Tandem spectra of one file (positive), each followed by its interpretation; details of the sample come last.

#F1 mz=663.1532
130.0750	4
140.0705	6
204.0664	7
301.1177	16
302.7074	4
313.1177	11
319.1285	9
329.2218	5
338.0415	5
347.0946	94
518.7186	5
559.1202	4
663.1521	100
Best ion formula, uncertain: C28H32NaO17+. This ion alone may not settle the call. tR 4.3 min.
Peak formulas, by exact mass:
  347.0946 = C12H20NaO10+
  663.1521 = C28H32NaO17+ precursor

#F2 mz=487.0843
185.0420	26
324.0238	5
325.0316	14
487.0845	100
Tentatively Hyperoside, O=c1c(OC2OC(CO)C(O)C(O)C2O)c(-c2ccc(O)c(O)c2)oc2cc(O)cc(O)c12 or a related isomer (C21H20O12, [M+Na]+). Likely class: Flavonoids. tR 4.5 min.
Peak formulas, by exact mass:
  185.0420 = C6H10NaO5+
  324.0238 = C15H9NaO7+•
  325.0316 = C15H10NaO7+
  487.0845 = C21H20NaO12+ precursor
Structure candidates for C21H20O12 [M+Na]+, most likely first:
  0.65 Hyperoside, O=c1c(OC2OC(CO)C(O)C(O)C2O)c(-c2ccc(O)c(O)c2)oc2cc(O)cc(O)c12
  0.08 Isoquercitroside, O=c1c(OC2OC(C(O)CO)C(O)C2O)c(-c2ccc(O)c(O)c2)oc2cc(O)cc(O)c12
  0.27 none of these

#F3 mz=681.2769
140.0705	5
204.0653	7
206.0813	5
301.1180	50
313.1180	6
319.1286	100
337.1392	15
Ranked ion formulas (unconfirmed): C34H41N4O11+ (score 0.17, explains 100%). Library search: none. tR 4.3 min.

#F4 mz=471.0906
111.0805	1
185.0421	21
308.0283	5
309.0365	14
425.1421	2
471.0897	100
[M+Na]+ of C21H20O11; probably Kaempferol-3-O-glucoside, O=c1c(OC2OC(CO)C(O)C(O)C2O)c(-c2ccc(O)cc2)oc2cc(O)cc(O)c12 or a near isomer. Likely class: Flavonoids. tR 4.7 min.
Peak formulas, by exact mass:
  111.0805 = C7H11O+
  185.0421 = C6H10NaO5+
  308.0283 = C15H9NaO6+•
  309.0365 = C15H10NaO6+
  471.0897 = C21H20NaO11+ precursor
Structure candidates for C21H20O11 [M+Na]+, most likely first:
  0.81 Kaempferol-3-O-glucoside, O=c1c(OC2OC(CO)C(O)C(O)C2O)c(-c2ccc(O)cc2)oc2cc(O)cc(O)c12
  0.04 kaempferol 3-O-glucofuranoside, O=c1c(OC2OC(C(O)CO)C(O)C2O)c(-c2ccc(O)cc2)oc2cc(O)cc(O)c12
  0.15 none of these

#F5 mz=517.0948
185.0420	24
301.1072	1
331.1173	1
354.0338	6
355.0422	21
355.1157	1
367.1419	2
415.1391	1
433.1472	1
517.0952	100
Tentatively Laricitrin 3-O-glucoside, COc1cc(-c2oc3cc(O)cc(O)c3c(=O)c2OC2OC(CO)C(O)C(O)C2O)cc(O)c1O or a related isomer (C22H22O13, [M+Na]+). Likely class: Flavonoids. tR 4.6 min.
Peak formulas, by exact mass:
  185.0420 = C6H10NaO5+
  301.1072 = C17H17O5+
  331.1173 = C18H19O6+
  354.0338 = C16H11NaO8+•
  355.0422 = C16H12NaO8+
  355.1157 = C18H20NaO6+
  517.0952 = C22H22NaO13+ precursor
Structure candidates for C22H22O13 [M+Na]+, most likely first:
  0.11 Laricitrin 3-O-glucoside, COc1cc(-c2oc3cc(O)cc(O)c3c(=O)c2OC2OC(CO)C(O)C(O)C2O)cc(O)c1O
  0.03 COc1c(O)cc2oc(-c3ccc(O)c(O)c3)c(OC3OC(CO)C(O)C(O)C3O)c(=O)c2c1O
  0.86 none of these

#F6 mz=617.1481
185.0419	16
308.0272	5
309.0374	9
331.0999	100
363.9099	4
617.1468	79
[M+Na]+ of C27H30O15; probably kaempferol-3-O-rutinoside, CC1OC(OCC2OC(Oc3c(-c4ccc(O)cc4)oc4cc(O)cc(O)c4c3=O)C(O)C(O)C2O)C(O)C(O)C1O or a near isomer. Likely class: Flavonoids. tR 4.4 min.
Peak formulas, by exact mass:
  185.0419 = C6H10NaO5+
  309.0374 = C15H10NaO6+
  331.0999 = C12H20NaO9+
  617.1468 = C27H30NaO15+ precursor
Structure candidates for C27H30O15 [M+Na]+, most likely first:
  0.82 kaempferol-3-O-rutinoside, CC1OC(OCC2OC(Oc3c(-c4ccc(O)cc4)oc4cc(O)cc(O)c4c3=O)C(O)C(O)C2O)C(O)C(O)C1O
  0.18 none of these

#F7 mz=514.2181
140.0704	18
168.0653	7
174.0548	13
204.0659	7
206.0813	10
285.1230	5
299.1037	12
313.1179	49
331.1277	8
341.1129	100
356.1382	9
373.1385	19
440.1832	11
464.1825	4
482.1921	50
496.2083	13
Precursor loses H2O to 496.2083, CH4O to 482.1921. Ranked ion formulas (unconfirmed): C22H38NNaO9P+ (score 0.40, explains 100%); C26H32N3O8+ (score 0.26, explains 100%). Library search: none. tR 4.4 min.

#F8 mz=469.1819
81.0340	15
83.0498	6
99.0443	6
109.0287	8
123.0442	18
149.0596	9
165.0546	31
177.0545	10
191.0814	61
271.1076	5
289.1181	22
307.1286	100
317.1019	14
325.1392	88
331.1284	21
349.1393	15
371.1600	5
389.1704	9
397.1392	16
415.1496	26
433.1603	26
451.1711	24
Best ion formula, uncertain: C21H29N2O10+. tR 4.4 min.
Peak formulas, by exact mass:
  81.0340 = C5H5O+
  83.0498 = C5H7O+
  99.0443 = C5H7O2+
  109.0287 = C6H5O2+
  123.0442 = C7H7O2+
  149.0596 = C9H9O2+
  165.0546 = C9H9O3+
  177.0545 = C10H9O3+
  191.0814 = C10H11N2O2+
  271.1076 = C15H15N2O3+
  289.1181 = C15H17N2O4+
  307.1286 = C15H19N2O5+
  317.1019 = C17H17O6+
  325.1392 = C15H21N2O6+
  331.1284 = C17H19N2O5+
  349.1393 = C17H21N2O6+
  371.1600 = C20H23N2O5+
  389.1704 = C20H25N2O6+
  397.1392 = C21H21N2O6+
  415.1496 = C21H23N2O7+
  433.1603 = C21H25N2O8+
  451.1711 = C21H27N2O9+

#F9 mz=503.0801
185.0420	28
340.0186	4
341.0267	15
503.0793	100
Tentatively Myricetin-3-O-galactoside, O=c1c(OC2OC(CO)C(O)C(O)C2O)c(-c2cc(O)c(O)c(O)c2)oc2cc(O)cc(O)c12 or a related isomer (C21H20O13, [M+Na]+). Likely class: Flavonoids. tR 4.2 min.
Peak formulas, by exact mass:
  185.0420 = C6H10NaO5+
  340.0186 = C15H9NaO8+•
  341.0267 = C15H10NaO8+
  503.0793 = C21H20NaO13+ precursor
Structure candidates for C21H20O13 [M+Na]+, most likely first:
  0.65 Myricetin-3-O-galactoside, O=c1c(OC2OC(CO)C(O)C(O)C2O)c(-c2cc(O)c(O)c(O)c2)oc2cc(O)cc(O)c12
  0.35 none of these

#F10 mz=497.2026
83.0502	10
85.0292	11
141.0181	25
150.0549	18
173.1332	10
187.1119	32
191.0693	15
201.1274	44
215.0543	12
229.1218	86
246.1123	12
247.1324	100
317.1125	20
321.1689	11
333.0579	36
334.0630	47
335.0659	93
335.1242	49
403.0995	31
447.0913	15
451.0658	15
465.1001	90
Best ion formula, uncertain: C24H33O11+. tR 4.8 min.

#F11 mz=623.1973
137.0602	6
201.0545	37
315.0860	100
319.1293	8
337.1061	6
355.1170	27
[M+H]+ of C29H34O15; probably COc1ccc(-c2cc(=O)c3c(O)c(OC)c(OC4OC(CO)C(O)C(O)C4OC4OC(C)C(O)C(O)C4O)cc3o2)cc1 or a near isomer. tR 4.2 min.
Peak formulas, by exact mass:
  137.0602 = C8H9O2+
  201.0545 = C12H9O3+
  315.0860 = C17H15O6+
  337.1061 = C20H17O5+
  355.1170 = C20H19O6+
Structure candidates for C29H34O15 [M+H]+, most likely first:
  0.11 Pectolinarin, COc1ccc(-c2cc(=O)c3c(O)c(OC)c(OC4OC(COC5OC(C)C(O)C(O)C5O)C(O)C(O)C4O)cc3o2)cc1
  0.05 COc1ccc(-c2cc(=O)c3c(O)c(OC)c(OC4OC(CO)C(O)C(O)C4OC4OC(C)C(O)C(O)C4O)cc3o2)cc1
  0.03 COc1ccc(-c2cc(=O)c3c(O)c(OC4OC(CO)C(O)C(O)C4OC4OC(C)C(O)C(O)C4O)c(OC)cc3o2)cc1
  0.81 none of these

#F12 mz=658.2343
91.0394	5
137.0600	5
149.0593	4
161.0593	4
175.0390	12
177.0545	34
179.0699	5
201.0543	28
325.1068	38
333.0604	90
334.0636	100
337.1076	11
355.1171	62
Best ion formula, uncertain: C29H40NO16+. Likely class: Lignan glycosides. tR 4.1 min.
Peak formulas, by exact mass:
  91.0394 = C3H7O3+
  137.0600 = C8H9O2+
  149.0593 = C9H9O2+
  161.0593 = C10H9O2+
  175.0390 = C10H7O3+
  177.0545 = C10H9O3+
  179.0699 = C10H11O3+
  201.0543 = C12H9O3+
  325.1068 = C19H17O5+
  333.0604 = C16H13O8+
  334.0636 = C8H16NO13+
  337.1076 = C20H17O5+
  355.1171 = C20H19O6+

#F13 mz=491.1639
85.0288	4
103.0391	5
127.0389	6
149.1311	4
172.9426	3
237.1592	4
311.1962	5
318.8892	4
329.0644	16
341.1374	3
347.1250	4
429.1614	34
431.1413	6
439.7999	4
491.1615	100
Low-mass fragments fit 103.0391 C4H7O3+, 85.0288 C4H5O2+. Formula: undetermined. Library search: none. tR 4.5 min.

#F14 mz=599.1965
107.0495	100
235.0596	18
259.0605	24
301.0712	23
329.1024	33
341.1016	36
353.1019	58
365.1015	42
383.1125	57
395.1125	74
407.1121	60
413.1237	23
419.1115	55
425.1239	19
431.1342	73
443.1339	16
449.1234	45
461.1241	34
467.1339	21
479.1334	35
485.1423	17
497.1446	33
Tentatively Phloretin + C-Hex, C-Hex, O=C(CCc1ccc(O)cc1)c1c(O)c(C2OC(CO)C(O)C(O)C2O)c(O)c(C2OC(CO)C(O)C(O)C2O)c1O (C27H34O15, [M+H]+). Likely class: Linear 1,3-diarylpropanoids. tR 4.4 min.
Peak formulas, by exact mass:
  107.0495 = C7H7O+
  235.0596 = C12H11O5+
  259.0605 = C14H11O5+
  301.0712 = C16H13O6+
  329.1024 = C18H17O6+
  341.1016 = C19H17O6+
  419.1115 = C24H19O7+
  431.1342 = C22H23O9+
  449.1234 = C25H21O8+
  467.1339 = C25H23O9+
  479.1334 = C26H23O9+
  485.1423 = C25H25O10+
  497.1446 = C26H25O10+
Structure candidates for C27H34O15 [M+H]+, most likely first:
  0.52 Phloretin + C-Hex, C-Hex, O=C(CCc1ccc(O)cc1)c1c(O)c(C2OC(CO)C(O)C(O)C2O)c(O)c(C2OC(CO)C(O)C(O)C2O)c1O
  0.03 O=C(CCc1cc(C2OC(CO)C(O)C(O)C2O)c(O)c(C2OC(CO)C(O)C(O)C2O)c1)c1c(O)cc(O)cc1O
  0.45 none of these

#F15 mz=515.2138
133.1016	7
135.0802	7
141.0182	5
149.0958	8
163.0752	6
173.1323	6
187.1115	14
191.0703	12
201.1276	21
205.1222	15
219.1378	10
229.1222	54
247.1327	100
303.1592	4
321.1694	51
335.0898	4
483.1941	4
Likely formula C24H34O12 ([M+H]+, ion C24H35O12+). tR 4.7 min.
Peak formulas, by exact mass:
  133.1016 = C10H13+
  135.0802 = C9H11O+
  141.0182 = C6H5O4+
  149.0958 = C10H13O+
  163.0752 = C10H11O2+
  173.1323 = C13H17+
  187.1115 = C13H15O+
  191.0703 = C11H11O3+
  201.1276 = C14H17O+
  205.1222 = C13H17O2+
  219.1378 = C14H19O2+
  229.1222 = C15H17O2+
  247.1327 = C15H19O3+
  303.1592 = C18H23O4+
  321.1694 = C18H25O5+
Structure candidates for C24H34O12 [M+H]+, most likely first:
  0.07 CC(C=CC1(O)C(C)=CC(=O)CC1(C)C)=CC(=O)OCC(O)COC1OC(C(=O)O)C(O)C(O)C1O (in silico)
  0.03 CC(C=CC1(O)C(C)=CC(=O)CC1(C)C)=CC(=O)OCC(CO)OC1OC(C(=O)O)C(O)C(O)C1O (in silico)
  0.90 none of these

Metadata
Species: Neptunia lutea
MS platform: Orbitrap Fusion
Run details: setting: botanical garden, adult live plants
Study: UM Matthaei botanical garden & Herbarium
